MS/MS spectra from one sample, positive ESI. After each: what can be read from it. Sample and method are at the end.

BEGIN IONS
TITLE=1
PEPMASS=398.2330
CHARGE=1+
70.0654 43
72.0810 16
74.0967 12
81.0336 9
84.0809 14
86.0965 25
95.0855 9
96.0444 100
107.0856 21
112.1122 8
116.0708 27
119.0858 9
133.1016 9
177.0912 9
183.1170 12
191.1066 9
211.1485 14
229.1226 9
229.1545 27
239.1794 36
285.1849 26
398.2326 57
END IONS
Tentative composition C24H32NO4+. (p = 0.56). tR 162 s.
Peak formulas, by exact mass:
- 70.0654: C4H8N+
- 72.0810: C4H10N+
- 74.0967: C4H12N+
- 81.0336: C5H5O+
- 84.0809: C5H10N+
- 86.0965: C5H12N+
- 95.0855: C7H11+
- 96.0444: C5H6NO+
- 107.0856: C8H11+
- 112.1122: C7H14N+
- 116.0708: C5H10NO2+
- 119.0858: C9H11+
- 133.1016: C10H13+
- 177.0912: C11H13O2+
- 183.1170: C14H15+
- 191.1066: C12H15O2+
- 211.1485: C16H19+
- 229.1226: C15H17O2+
- 239.1794: C18H23+
- 285.1849: C19H25O2+
- 398.2326: C24H32NO4+ precursor

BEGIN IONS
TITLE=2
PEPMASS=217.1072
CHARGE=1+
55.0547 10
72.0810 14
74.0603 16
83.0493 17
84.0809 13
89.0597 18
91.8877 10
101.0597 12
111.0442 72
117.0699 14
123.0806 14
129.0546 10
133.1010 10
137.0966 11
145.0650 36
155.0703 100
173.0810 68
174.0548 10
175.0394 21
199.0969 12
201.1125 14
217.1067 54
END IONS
Mass differences fit H2O to 199.0969. By mass alone: 155.0703 C8H11O3+, 137.0966 C9H13O+, 129.0546 C6H9O3+, 123.0806 C8H11O+, 111.0442 C6H7O2+, 101.0597 C5H9O2+, 89.0597 C4H9O2+, 84.0809 C5H10N+, 83.0493 C5H7O+, 74.0603 C3H8NO+, 72.0810 C4H10N+, 55.0547 C4H7+. tR 163 s.

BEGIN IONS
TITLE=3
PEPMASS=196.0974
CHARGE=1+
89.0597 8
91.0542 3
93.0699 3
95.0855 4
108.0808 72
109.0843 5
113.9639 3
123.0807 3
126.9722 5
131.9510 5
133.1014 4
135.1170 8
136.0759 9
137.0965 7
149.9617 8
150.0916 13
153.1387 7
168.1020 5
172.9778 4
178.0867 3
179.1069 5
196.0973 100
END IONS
Tentative composition C10H14NO3+. (p = 0.78). tR 163 s.
Possible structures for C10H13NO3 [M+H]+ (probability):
- 3-(5-formyl-2,4-dimethyl-1H-pyrrol-3-yl)propanoic acid, Cc1[nH]c(C=O)c(C)c1CCC(=O)O (0.14)
- something else (0.86)
Peak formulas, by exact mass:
- 89.0597: C4H9O2+
- 91.0542: C7H7+
- 95.0855: C7H11+
- 108.0808: C7H10N+
- 123.0807: C8H11O+
- 136.0759: C8H10NO+
- 137.0965: C9H13O+
- 150.0916: C9H12NO+
- 168.1020: C9H14NO2+
- 178.0867: C10H12NO2+
- 196.0973: C10H14NO3+ precursor

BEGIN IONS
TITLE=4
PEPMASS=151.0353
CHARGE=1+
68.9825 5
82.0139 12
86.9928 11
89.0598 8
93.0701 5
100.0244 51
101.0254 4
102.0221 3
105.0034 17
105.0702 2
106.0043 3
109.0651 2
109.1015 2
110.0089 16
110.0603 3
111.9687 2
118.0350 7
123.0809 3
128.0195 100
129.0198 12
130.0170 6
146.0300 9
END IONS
Probably not a sample metabolite as such: magnesium adduct ion, MgC5H7N2O2+. (p = 0.79). tR 163 s.

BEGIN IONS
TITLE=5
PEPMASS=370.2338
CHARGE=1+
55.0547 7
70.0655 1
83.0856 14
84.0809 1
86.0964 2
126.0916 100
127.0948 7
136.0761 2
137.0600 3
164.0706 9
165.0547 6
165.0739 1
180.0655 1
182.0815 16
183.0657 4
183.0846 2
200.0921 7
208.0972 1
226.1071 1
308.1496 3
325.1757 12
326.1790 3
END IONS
Tentative composition C18H32N3O5+. Another ion of the same compound would help confirm this. (p = 0.66). tR 164 s.
Peak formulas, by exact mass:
- 55.0547: C4H7+
- 83.0856: C6H11+
- 126.0916: C7H12NO+
- 164.0706: C9H10NO2+
- 165.0547: C9H9O3+
- 182.0815: C9H12NO3+
- 200.0921: C9H14NO4+
- 325.1757: C16H25N2O5+

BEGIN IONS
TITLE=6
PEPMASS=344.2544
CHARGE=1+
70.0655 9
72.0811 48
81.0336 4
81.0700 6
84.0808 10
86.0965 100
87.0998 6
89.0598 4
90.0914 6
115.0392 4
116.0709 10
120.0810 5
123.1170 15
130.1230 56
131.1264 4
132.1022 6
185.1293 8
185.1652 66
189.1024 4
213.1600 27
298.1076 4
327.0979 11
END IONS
[M+H]+ of C17H33N3O4; a weak lead is Val-Leu-Ile, CCC(C)C(NC(=O)C(CC(C)C)NC(=O)C(N)C(C)C)C(=O)O or something close to it. (p = 0.51). tR 165 s.
Possible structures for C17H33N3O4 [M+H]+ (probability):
- Val-Ile-Ile, CCC(C)C(NC(=O)C(NC(=O)C(N)C(C)C)C(C)CC)C(=O)O (0.06)
- Val-Ile-Leu, CCC(C)C(NC(=O)C(N)C(C)C)C(=O)NC(CC(C)C)C(=O)O (0.04)
- Val-Leu-Ile, CCC(C)C(NC(=O)C(CC(C)C)NC(=O)C(N)C(C)C)C(=O)O (0.03)
- something else (0.87)
Peak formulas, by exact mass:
- 70.0655: C4H8N+
- 72.0811: C4H10N+
- 81.0336: C5H5O+
- 81.0700: C6H9+
- 84.0808: C5H10N+
- 86.0965: C5H12N+
- 90.0914: C4H12NO+
- 115.0392: C5H7O3+
- 116.0709: C5H10NO2+
- 120.0810: C8H10N+
- 123.1170: C9H15+
- 130.1230: C7H16NO+
- 132.1022: C6H14NO2+
- 185.1293: C9H17N2O2+
- 185.1652: C10H21N2O+
- 189.1024: C11H13N2O+
- 213.1600: C11H21N2O2+

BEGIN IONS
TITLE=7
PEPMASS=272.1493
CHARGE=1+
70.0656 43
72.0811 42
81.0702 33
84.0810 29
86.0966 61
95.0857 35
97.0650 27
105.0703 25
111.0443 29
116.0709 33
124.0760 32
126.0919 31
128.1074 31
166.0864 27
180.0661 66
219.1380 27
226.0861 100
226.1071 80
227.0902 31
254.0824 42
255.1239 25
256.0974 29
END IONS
Ion C13H22NO5+, likely [M+H]+ of C13H21NO5; structure open. This scan alone may not settle the call. (p = 0.87). tR 165 s.
Peak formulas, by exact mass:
- 70.0656: C4H8N+
- 72.0811: C4H10N+
- 81.0702: C6H9+
- 84.0810: C5H10N+
- 86.0966: C5H12N+
- 95.0857: C7H11+
- 97.0650: C6H9O+
- 105.0703: C8H9+
- 111.0443: C6H7O2+
- 116.0709: C5H10NO2+
- 124.0760: C7H10NO+
- 126.0919: C7H12NO+
- 128.1074: C7H14NO+
- 166.0864: C9H12NO2+
- 226.1071: C11H16NO4+
- 255.1239: C13H19O5+

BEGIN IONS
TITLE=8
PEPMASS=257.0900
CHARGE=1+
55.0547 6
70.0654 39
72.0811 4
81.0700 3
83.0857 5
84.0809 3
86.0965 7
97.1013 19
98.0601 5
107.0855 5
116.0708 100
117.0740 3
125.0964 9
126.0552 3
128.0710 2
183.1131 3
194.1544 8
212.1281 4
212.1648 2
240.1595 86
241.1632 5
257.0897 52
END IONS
Tentatively 4-(2-hydroxyethyl)-6,7-dimethyl-1H-quinoxaline-2,3-dione, Cc1cc2[nH]c(=O)c(=O)n(CCO)c2cc1C (C12H14N2O3, [M+Na]+). Another ion of the same compound would help confirm this. (p = 0.51). tR 166 s.
Peak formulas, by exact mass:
- 55.0547: C4H7+
- 70.0654: C4H8N+
- 72.0811: C4H10N+
- 83.0857: C6H11+
- 98.0601: C5H8NO+
- 107.0855: C8H11+
- 116.0708: C5H10NO2+
- 125.0964: C8H13O+
- 257.0897: C12H14N2NaO3+ precursor

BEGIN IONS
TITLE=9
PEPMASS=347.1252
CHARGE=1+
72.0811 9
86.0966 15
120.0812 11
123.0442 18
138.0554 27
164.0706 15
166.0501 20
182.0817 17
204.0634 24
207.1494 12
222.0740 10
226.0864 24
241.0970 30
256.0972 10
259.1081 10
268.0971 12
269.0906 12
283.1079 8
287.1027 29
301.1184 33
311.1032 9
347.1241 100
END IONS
Tentative composition C17H19N2O6+. This scan alone may not settle the call. (p = 0.74). tR 167 s.
Peak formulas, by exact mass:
- 72.0811: C4H10N+
- 86.0966: C5H12N+
- 120.0812: C8H10N+
- 123.0442: C7H7O2+
- 138.0554: C7H8NO2+
- 164.0706: C9H10NO2+
- 166.0501: C8H8NO3+
- 182.0817: C9H12NO3+
- 226.0864: C14H12NO2+
- 241.0970: C14H13N2O2+
- 256.0972: C15H14NO3+
- 259.1081: C14H15N2O3+
- 268.0971: C16H14NO3+
- 269.0906: C12H15NO6+•
- 283.1079: C16H15N2O3+
- 287.1027: C15H15N2O4+
- 301.1184: C16H17N2O4+
- 311.1032: C17H15N2O4+
- 347.1241: C17H19N2O6+ precursor

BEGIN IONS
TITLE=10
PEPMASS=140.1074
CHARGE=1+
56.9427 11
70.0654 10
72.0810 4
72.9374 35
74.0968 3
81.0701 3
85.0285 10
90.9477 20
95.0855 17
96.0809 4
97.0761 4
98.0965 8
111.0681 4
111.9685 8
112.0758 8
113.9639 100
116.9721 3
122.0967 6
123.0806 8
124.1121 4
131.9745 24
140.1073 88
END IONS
Tentative composition C8H14NO+. Another ion of the same compound would help confirm this. Some main peaks are unassigned, so the spectrum may be mixed. tR 167 s.

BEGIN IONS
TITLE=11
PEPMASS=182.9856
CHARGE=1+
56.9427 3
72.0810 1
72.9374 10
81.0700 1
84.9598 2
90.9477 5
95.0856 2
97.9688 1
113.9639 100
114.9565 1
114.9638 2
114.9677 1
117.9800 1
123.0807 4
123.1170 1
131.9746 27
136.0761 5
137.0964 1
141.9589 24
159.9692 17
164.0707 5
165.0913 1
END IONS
Likely inorganic or metal-containing ion. (p = 0.80). tR 168 s.

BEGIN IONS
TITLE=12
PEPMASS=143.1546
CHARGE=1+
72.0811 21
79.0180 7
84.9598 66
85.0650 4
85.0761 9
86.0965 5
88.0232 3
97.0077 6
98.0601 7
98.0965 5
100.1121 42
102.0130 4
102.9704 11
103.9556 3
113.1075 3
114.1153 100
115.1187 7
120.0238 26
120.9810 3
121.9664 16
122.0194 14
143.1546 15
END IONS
Ion C8H19N2+, likely [M+H]+ of C8H18N2; structure open. (p = 0.73). tR 169 s.
Peak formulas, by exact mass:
- 72.0811: C4H10N+
- 85.0761: C4H9N2+
- 86.0965: C5H12N+
- 98.0965: C6H12N+
- 100.1121: C6H14N+
- 143.1546: C8H19N2+ precursor

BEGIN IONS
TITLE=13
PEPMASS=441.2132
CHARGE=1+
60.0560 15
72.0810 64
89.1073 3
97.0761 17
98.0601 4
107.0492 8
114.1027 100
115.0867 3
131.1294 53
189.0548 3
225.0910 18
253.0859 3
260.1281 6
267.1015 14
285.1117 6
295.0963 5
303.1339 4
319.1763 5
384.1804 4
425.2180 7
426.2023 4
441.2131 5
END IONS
Tentative composition C23H29N4O5+. (p = 0.59). tR 170 s.
Peak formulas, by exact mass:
- 72.0810: C4H10N+
- 97.0761: C5H9N2+
- 98.0601: C5H8NO+
- 107.0492: C7H7O+
- 114.1027: C5H12N3+
- 131.1294: C5H15N4+
- 225.0910: C15H13O2+
- 260.1281: C15H18NO3+
- 267.1015: C17H15O3+
- 285.1117: C17H17O4+
- 295.0963: C18H15O4+
- 303.1339: C16H19N2O4+
- 319.1763: C16H23N4O3+
- 384.1804: C22H26NO5+
- 441.2131: C23H29N4O5+ precursor

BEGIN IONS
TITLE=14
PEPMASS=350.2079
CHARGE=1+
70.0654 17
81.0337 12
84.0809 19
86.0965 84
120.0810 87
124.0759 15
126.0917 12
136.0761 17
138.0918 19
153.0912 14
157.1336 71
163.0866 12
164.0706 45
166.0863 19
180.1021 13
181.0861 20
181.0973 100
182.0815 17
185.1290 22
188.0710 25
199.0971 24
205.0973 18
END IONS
Tentative composition C18H28N3O4+. (p = 0.57). tR 171 s.
Possible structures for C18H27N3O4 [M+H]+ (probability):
- Ile-Ala-Phe, CCC(C)C(N)C(=O)NC(C)C(=O)NC(Cc1ccccc1)C(=O)O (0.05)
- Ala-Ile-Phe, CCC(C)C(NC(=O)C(C)N)C(=O)NC(Cc1ccccc1)C(=O)O (0.05)
- Leu-Ala-Phe, CC(C)CC(N)C(=O)NC(C)C(=O)NC(Cc1ccccc1)C(=O)O (0.04)
- something else (0.86)
Peak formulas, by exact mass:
- 70.0654: C4H8N+
- 81.0337: C5H5O+
- 84.0809: C5H10N+
- 86.0965: C5H12N+
- 120.0810: C8H10N+
- 124.0759: C7H10NO+
- 126.0917: C7H12NO+
- 136.0761: C8H10NO+
- 138.0918: C8H12NO+
- 153.0912: C9H13O2+
- 157.1336: C8H17N2O+
- 163.0866: C9H11N2O+
- 164.0706: C9H10NO2+
- 166.0863: C9H12NO2+
- 180.1021: C10H14NO2+
- 181.0861: C10H13O3+
- 181.0973: C9H13N2O2+
- 182.0815: C9H12NO3+
- 185.1290: C9H17N2O2+
- 188.0710: C11H10NO2+
- 199.0971: C10H15O4+
- 205.0973: C11H13N2O2+

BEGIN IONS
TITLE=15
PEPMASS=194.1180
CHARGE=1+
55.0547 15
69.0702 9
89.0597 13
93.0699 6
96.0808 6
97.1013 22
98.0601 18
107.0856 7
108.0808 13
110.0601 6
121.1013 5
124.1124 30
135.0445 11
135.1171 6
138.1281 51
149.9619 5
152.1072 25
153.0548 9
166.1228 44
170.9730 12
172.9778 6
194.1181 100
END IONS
Tentative composition C11H16NO2+. This scan alone may not settle the call. (p = 0.84). tR 172 s.
Peak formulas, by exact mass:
- 55.0547: C4H7+
- 69.0702: C5H9+
- 93.0699: C7H9+
- 96.0808: C6H10N+
- 97.1013: C7H13+
- 98.0601: C5H8NO+
- 107.0856: C8H11+
- 108.0808: C7H10N+
- 110.0601: C6H8NO+
- 121.1013: C9H13+
- 124.1124: C8H14N+
- 135.0445: C8H7O2+
- 135.1171: C10H15+
- 138.1281: C9H16N+
- 152.1072: C9H14NO+
- 166.1228: C10H16NO+
- 194.1181: C11H16NO2+ precursor

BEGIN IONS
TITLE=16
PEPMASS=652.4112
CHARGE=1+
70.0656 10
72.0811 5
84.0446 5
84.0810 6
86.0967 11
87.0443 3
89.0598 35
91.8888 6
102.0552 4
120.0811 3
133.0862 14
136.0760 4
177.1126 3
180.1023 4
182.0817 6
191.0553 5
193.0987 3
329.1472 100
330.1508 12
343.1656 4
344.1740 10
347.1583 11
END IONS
Tentative composition C28H62NO15+. (p = 0.75). tR 172 s.
Peak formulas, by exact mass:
- 89.0598: C4H9O2+
- 133.0862: C6H13O3+
- 182.0817: C9H12NO3+
- 191.0553: C7H11O6+
- 329.1472: C15H23NO7+•
- 347.1583: C15H25NO8+•

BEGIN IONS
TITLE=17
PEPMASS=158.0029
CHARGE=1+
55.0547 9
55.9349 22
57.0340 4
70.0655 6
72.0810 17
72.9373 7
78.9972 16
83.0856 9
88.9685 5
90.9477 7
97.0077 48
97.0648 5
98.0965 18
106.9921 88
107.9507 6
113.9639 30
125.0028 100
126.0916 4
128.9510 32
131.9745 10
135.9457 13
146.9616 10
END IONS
Unknown. tR 175 s.

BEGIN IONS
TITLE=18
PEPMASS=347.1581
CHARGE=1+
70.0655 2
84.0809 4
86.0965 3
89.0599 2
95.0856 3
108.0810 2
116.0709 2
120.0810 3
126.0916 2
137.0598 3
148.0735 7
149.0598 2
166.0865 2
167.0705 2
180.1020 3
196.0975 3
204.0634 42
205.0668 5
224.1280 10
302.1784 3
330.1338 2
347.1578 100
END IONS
Tentative composition C16H24N2NaO5+. Another ion of the same compound would help confirm this. (p = 0.73). tR 175 s.
Peak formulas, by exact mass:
- 70.0655: C4H8N+
- 84.0809: C5H10N+
- 86.0965: C5H12N+
- 89.0599: C4H9O2+
- 95.0856: C7H11+
- 108.0810: C7H10N+
- 116.0709: C5H10NO2+
- 120.0810: C8H10N+
- 126.0916: C7H12NO+
- 137.0598: C8H9O2+
- 148.0735: C7H11NNaO+
- 149.0598: C9H9O2+
- 166.0865: C9H12NO2+
- 167.0705: C9H11O3+
- 180.1020: C10H14NO2+
- 196.0975: C10H14NO3+
- 204.0634: C9H11NNaO3+
- 224.1280: C12H18NO3+
- 347.1578: C16H24N2NaO5+ precursor

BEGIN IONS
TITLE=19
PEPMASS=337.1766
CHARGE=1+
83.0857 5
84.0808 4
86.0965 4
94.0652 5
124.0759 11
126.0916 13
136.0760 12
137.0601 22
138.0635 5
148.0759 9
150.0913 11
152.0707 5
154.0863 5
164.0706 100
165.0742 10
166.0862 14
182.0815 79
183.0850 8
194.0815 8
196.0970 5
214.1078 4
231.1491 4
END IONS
Ion C17H25N2O5+, likely [M+H]+ of C17H24N2O5; structure open. This scan alone may not settle the call. (p = 0.76). tR 176 s.
Peak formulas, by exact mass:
- 83.0857: C6H11+
- 84.0808: C5H10N+
- 94.0652: C6H8N+
- 124.0759: C7H10NO+
- 126.0916: C7H12NO+
- 136.0760: C8H10NO+
- 137.0601: C8H9O2+
- 148.0759: C9H10NO+
- 150.0913: C9H12NO+
- 152.0707: C8H10NO2+
- 154.0863: C8H12NO2+
- 164.0706: C9H10NO2+
- 166.0862: C9H12NO2+
- 182.0815: C9H12NO3+
- 194.0815: C10H12NO3+
- 196.0970: C10H14NO3+

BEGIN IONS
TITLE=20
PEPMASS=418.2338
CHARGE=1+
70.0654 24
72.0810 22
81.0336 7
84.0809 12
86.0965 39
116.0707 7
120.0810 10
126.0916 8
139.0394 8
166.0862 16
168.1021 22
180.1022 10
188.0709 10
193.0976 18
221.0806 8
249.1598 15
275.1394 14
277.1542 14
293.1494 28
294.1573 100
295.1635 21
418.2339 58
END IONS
Tentative composition C22H32N3O5+. (p = 0.61). tR 176 s.
Peak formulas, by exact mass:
- 70.0654: C4H8N+
- 72.0810: C4H10N+
- 81.0336: C5H5O+
- 84.0809: C5H10N+
- 86.0965: C5H12N+
- 116.0707: C5H10NO2+
- 120.0810: C8H10N+
- 126.0916: C7H12NO+
- 139.0394: C7H7O3+
- 166.0862: C9H12NO2+
- 168.1021: C9H14NO2+
- 180.1022: C10H14NO2+
- 188.0709: C11H10NO2+
- 193.0976: C10H13N2O2+
- 221.0806: C12H13O4+
- 249.1598: C14H21N2O2+
- 275.1394: C15H19N2O3+
- 277.1542: C15H21N2O3+
- 293.1494: C15H21N2O4+
- 294.1573: C15H22N2O4+•
- 418.2339: C22H32N3O5+ precursor

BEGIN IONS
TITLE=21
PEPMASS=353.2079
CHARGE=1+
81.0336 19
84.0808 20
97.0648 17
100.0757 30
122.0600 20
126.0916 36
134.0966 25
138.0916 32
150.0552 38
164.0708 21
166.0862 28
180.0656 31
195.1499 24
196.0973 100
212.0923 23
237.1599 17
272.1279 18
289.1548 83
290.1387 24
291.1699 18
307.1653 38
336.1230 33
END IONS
Tentative formulas, best first: C18H29N2O5+ (score 0.24, explains 95%). Mass differences fit C2H6O to 307.1653. By mass alone: 138.0916 C8H12NO+, 134.0966 C9H12N+, 126.0916 C7H12NO+, 122.0600 C7H8NO+, 100.0757 C5H10NO+, 97.0648 C6H9O+, 84.0808 C5H10N+, 81.0336 C5H5O+. tR 177 s.

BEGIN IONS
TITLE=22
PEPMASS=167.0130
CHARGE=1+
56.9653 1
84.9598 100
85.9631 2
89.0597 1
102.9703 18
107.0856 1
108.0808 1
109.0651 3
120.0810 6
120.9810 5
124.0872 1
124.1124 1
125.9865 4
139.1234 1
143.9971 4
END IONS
Likely inorganic or metal-containing ion. (p = 0.80). tR 178 s.
